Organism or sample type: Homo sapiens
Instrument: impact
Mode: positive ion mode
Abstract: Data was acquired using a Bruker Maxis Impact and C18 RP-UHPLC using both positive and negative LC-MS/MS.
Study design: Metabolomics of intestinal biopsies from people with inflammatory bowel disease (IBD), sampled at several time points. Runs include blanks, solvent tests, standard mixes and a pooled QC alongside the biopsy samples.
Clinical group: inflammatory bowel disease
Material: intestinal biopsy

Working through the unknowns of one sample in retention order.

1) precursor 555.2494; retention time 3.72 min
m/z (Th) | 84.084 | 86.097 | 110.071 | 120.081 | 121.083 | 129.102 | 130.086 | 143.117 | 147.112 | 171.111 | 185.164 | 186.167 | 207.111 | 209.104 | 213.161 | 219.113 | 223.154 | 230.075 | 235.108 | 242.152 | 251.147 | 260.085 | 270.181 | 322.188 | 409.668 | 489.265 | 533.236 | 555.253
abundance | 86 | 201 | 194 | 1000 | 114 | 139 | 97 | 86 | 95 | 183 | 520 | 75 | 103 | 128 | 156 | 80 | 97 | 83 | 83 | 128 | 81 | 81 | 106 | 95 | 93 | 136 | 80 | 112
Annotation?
Low-mass fragments fit 147.112 C6H15N2O2+, 130.086 C6H12NO2+, 129.102 C6H13N2O+, 120.081 C8H10N+, 110.071 C5H8N3+.

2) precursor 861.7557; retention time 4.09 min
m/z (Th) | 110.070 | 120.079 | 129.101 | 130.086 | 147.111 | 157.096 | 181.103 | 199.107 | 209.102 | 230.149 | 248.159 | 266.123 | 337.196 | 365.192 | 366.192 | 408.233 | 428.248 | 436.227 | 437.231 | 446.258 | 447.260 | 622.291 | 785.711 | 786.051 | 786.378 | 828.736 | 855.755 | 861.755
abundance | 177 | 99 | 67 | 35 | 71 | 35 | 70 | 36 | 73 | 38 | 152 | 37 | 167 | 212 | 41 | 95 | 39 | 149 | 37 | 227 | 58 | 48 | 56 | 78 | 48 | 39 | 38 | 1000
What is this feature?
Low-mass fragments fit 130.086 C6H12NO2+, 129.101 C6H13N2O+, 110.070 C5H8N3+.

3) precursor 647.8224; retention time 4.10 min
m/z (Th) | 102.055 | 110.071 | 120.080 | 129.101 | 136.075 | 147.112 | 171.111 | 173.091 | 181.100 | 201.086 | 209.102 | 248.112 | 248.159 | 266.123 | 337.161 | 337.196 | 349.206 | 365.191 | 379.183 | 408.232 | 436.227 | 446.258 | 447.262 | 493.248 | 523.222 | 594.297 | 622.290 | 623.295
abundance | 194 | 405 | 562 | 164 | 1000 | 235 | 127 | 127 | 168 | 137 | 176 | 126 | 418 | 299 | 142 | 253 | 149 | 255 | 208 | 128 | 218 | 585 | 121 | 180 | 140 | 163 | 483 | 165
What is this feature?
Low-mass fragments fit 173.091 C7H13N2O3+, 147.112 C6H15N2O2+, 120.080 C8H10N+, 110.071 C5H8N3+, 102.055 C4H8NO2+.
